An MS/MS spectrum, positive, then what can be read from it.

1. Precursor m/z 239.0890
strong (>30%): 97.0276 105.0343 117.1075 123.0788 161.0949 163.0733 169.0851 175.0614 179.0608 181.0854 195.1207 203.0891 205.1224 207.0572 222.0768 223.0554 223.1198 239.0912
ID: No annotation. RT = 1.1 min

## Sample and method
Source: Homo sapiens
MS platform: maXis
Preparation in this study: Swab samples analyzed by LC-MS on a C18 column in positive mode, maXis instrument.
Material: skin swab, hand
Method: C18 column, positive mode, maXis
Data set: Surferbiome London
